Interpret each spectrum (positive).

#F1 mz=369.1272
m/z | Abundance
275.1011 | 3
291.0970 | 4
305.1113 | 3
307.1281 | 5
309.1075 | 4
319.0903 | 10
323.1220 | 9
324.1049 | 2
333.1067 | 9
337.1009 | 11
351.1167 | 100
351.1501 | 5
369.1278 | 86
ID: Ion C16H21N2O8+, likely [M+H]+ of C16H20N2O8; structure open. Confidence 0.86. Retention 1.6 min.
Fragment ions: m/z 319.0903 C15H15N2O6+ (CH6O2 lost); m/z 323.1220 C15H19N2O6+ (CH2O2 lost); m/z 337.1009 C15H17N2O7+ (CH4O lost); m/z 351.1167 C16H19N2O7+ (H2O lost); m/z 369.1278 precursor

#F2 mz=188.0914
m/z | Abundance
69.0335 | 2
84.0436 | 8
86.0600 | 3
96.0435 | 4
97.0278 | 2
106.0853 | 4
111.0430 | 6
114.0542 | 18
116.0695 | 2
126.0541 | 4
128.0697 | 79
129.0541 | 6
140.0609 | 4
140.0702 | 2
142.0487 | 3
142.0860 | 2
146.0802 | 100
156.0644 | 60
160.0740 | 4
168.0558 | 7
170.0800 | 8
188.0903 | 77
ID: Ion C8H14NO4+, likely [M+H]+ of C8H13NO4; structure open. Confidence 0.87. Retention 1.4 min.
Fragment ions: m/z 84.0436 C4H6NO+; m/z 96.0435 C5H6NO+ (C3H8O3 lost); m/z 111.0430 C6H7O2+ (C2H7NO2 lost); m/z 114.0542 C5H8NO2+ (C3H6O2 lost); m/z 128.0697 C6H10NO2+ (C2H4O2 lost); m/z 129.0541 C6H9O3+ (C2H5NO lost); m/z 146.0802 C6H12NO3+ (C2H2O lost); m/z 156.0644 C7H10NO3+ (CH4O lost); m/z 170.0800 C8H12NO3+ (H2O lost); m/z 188.0903 precursor
Ranked candidates for C8H13NO4 [M+H]+: methyl (2S,4R)-1-acetyl-4-hydroxypyrrolidine-2-carboxylate, COC(=O)C1CC(O)CN1C(C)=O 6%; methyl (Z)-2-acetamido-4-methoxybut-2-enoate, COCC=C(NC(C)=O)C(=O)OC 6%; none of these 88%

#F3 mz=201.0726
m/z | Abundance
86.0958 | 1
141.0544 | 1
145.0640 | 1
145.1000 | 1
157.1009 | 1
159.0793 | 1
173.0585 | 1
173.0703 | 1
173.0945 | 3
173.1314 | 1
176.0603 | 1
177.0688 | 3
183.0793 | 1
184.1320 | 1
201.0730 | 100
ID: No formula scored well. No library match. Retention 1.6 min.

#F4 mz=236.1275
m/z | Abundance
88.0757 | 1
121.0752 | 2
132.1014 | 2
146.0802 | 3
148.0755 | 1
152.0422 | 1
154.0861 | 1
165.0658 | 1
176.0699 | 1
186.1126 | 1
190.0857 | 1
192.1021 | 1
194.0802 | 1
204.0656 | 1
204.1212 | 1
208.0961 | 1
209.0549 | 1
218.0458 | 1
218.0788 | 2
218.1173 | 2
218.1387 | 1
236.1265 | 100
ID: Composition C13H18NO3+; not identified further. A better scan would help confirm this. Retention 1.3 min.

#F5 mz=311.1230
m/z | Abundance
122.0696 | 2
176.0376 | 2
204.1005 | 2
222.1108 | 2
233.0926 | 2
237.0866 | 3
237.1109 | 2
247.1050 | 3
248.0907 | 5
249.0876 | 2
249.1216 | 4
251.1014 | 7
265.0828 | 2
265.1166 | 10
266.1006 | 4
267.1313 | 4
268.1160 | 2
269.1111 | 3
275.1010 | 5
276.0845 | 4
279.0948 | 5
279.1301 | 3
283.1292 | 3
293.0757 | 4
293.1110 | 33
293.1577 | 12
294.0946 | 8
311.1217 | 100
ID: [M+H]+ of C14H18N2O6; a weak lead is NC(=O)CCC(NC(Cc1ccc(O)cc1)C(=O)O)C(=O)O or something close to it. Confidence 0.53. Retention 1.5 min.
Fragment ions: m/z 204.1005 C12H14NO2+; m/z 222.1108 C12H16NO3+ (C2H3NO3 lost); m/z 237.1109 C13H17O4+ (CH2N2O2 lost); m/z 247.1050 C13H15N2O3+ (CH2O2 + H2O lost); m/z 248.0907 C13H14NO4+ (CH5NO2 lost); m/z 249.1216 C13H17N2O3+ (CH2O3 lost); m/z 251.1014 C12H15N2O4+ (C2H4O2 lost); m/z 265.1166 C13H17N2O4+ (CH2O2 lost); m/z 266.1006 C13H16NO5+ (CH3NO lost); m/z 267.1313 C13H19N2O4+ (CO2 lost); m/z 268.1160 C13H18NO5+ (HNCO lost); m/z 269.1111 C12H17N2O5+ (C2H2O lost); m/z 275.1010 C14H15N2O4+ (2 H2O lost); m/z 276.0845 C14H14NO5+ (H2O + NH3 lost); m/z 279.0948 C13H15N2O5+ (CH4O lost); m/z 293.1110 C14H17N2O5+ (H2O lost); m/z 294.0946 C14H16NO6+ (NH3 lost); m/z 311.1217 precursor
Ranked candidates for C14H18N2O6 [M+H]+: NC(=O)CCC(NC(Cc1ccc(O)cc1)C(=O)O)C(=O)O 36%; Glutamyltyrosine, NC(CCC(=O)NC(Cc1ccc(O)cc1)C(=O)O)C(=O)O 3%; none of these 61%

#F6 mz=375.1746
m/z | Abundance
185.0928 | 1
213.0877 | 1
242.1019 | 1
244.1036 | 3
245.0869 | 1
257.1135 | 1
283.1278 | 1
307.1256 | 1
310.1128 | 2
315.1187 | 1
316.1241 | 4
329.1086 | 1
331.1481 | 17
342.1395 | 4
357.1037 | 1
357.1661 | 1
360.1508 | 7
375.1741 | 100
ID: Ion C16H27N2O8+, likely [M+H]+ of C16H26N2O8; structure open. A better scan would help confirm this. Confidence 0.84. Retention 1.2 min.
Fragment ions: m/z 244.1036 C10H16N2O5+•; m/z 307.1256 C15H19N2O5+ (CH8O3 lost); m/z 310.1128 C14H18N2O6+•; m/z 316.1241 C13H20N2O7+•; m/z 331.1481 C14H23N2O7+ (C2H4O lost); m/z 342.1395 C15H22N2O7+•; m/z 360.1508 C15H24N2O8+•; m/z 375.1741 precursor

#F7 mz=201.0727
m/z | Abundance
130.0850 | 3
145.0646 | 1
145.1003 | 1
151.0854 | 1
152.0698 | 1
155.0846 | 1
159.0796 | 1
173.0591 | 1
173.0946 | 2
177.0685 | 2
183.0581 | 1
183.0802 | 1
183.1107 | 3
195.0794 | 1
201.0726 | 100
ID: Ion formula probably C7H14NaO5+. Another ion of the same compound would help confirm this. Retention 1.1 min.

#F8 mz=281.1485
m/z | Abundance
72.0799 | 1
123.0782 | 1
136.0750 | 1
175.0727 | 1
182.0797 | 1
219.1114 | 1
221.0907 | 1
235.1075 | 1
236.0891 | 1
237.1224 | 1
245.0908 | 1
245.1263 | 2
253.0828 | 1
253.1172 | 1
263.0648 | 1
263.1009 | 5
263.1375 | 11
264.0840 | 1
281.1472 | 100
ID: Composition C14H21N2O4+; not identified further. A better scan would help confirm this. Confidence 0.93. Retention 1.6 min.
Fragment ions: m/z 72.0799 C4H10N+; m/z 136.0750 C8H10NO+; m/z 182.0797 C9H12NO3+ (C5H9NO lost); m/z 219.1114 C12H15N2O2+ (C2H6O2 lost); m/z 221.0907 C11H13N2O3+ (C3H8O lost); m/z 236.0891 C12H14NO4+ (C2H7N lost); m/z 237.1224 C12H17N2O3+ (C2H4O lost); m/z 245.1263 C14H17N2O2+ (2 H2O lost); m/z 253.1172 C12H17N2O4+ (C2H4 lost); m/z 263.1375 C14H19N2O3+ (H2O lost); m/z 281.1472 precursor

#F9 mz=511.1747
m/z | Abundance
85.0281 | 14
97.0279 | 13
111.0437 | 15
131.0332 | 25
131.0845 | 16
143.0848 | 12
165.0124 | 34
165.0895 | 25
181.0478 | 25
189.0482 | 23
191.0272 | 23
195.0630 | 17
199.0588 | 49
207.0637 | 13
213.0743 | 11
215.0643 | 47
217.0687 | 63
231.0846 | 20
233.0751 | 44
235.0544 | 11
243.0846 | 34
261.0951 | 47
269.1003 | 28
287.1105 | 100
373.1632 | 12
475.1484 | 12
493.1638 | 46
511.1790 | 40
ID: By mass alone: 143.0848 C11H11+, 131.0845 C10H11+, 131.0332 C5H7O4+, 97.0279 C5H5O2+, 85.0281 C4H5O2+. No formula scored well. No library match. Retention 1.2 min.

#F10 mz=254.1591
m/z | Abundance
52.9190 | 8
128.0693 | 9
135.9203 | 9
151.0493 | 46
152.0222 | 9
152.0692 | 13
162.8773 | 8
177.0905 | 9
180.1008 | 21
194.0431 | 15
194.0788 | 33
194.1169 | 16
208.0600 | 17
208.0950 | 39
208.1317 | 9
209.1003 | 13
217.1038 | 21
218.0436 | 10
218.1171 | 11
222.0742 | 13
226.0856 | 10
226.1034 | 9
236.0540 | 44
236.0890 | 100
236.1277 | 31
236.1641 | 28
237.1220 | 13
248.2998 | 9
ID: Composition C10H24NO6+; not identified further. A better scan would help confirm this. Retention 1.6 min.

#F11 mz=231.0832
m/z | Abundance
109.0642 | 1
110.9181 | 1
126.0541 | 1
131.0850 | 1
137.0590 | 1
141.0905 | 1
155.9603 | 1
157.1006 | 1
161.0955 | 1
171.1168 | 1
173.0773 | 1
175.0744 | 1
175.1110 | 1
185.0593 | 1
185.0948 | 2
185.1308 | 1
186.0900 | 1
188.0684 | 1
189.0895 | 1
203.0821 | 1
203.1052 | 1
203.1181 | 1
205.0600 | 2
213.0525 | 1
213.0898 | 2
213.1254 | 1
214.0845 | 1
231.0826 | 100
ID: Ion formula probably C8H16NaO6+. A better scan would help confirm this. Retention 1.7 min.

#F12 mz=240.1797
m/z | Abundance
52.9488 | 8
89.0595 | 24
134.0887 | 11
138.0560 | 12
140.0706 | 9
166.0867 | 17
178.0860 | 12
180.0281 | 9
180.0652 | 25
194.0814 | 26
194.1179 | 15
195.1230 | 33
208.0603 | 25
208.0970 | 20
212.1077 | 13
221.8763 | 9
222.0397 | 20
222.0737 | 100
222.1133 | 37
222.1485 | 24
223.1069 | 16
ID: Composition C10H26NO5+; not identified further. A better scan would help confirm this. Retention 1.2 min.

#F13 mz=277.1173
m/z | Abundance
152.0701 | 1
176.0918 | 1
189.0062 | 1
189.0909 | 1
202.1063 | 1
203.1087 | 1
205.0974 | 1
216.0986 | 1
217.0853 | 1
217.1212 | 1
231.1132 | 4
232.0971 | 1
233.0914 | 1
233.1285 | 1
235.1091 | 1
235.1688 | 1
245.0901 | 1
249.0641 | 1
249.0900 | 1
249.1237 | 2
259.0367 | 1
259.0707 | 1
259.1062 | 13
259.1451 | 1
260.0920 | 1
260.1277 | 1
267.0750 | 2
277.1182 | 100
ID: Probably not a sample metabolite as such: calcium adduct ion, CaC11H22N2O2Na+. Confidence 0.65. Retention 1.5 min.

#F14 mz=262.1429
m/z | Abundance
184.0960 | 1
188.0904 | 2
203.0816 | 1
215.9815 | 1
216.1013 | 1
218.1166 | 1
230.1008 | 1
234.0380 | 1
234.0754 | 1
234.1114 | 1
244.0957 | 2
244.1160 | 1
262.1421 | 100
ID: Composition C15H20NO3+; not identified further. A better scan would help confirm this. Retention 1.5 min.

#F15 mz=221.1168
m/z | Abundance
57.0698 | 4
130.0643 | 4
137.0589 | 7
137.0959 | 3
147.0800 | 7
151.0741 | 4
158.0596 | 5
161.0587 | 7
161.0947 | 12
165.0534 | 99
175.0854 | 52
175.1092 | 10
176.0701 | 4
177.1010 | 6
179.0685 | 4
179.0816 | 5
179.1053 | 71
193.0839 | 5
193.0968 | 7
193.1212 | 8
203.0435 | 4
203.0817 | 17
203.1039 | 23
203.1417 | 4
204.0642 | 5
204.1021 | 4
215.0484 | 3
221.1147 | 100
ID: Ion formula probably C13H17O3+. Confidence 0.70. Retention 1.6 min.
Fragment ions: m/z 137.0589 C8H9O2+ (C5H8O lost); m/z 147.0800 C10H11O+ (C3H6O2 lost); m/z 151.0741 C9H11O2+ (C4H6O lost); m/z 161.0587 C10H9O2+ (C3H8O lost); m/z 161.0947 C11H13O+ (C2H4O2 lost); m/z 165.0534 C9H9O3+ (C4H8 lost); m/z 179.0685 C10H11O3+ (C3H6 lost); m/z 179.1053 C11H15O2+ (C2H2O lost); m/z 193.0839 C11H13O3+ (C2H4 lost); m/z 193.1212 C12H17O2+ (CO lost); m/z 221.1147 precursor

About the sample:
Source given for the study: environmental samples
Mass spectrometer: LTQ Orbitrap Elite
Material: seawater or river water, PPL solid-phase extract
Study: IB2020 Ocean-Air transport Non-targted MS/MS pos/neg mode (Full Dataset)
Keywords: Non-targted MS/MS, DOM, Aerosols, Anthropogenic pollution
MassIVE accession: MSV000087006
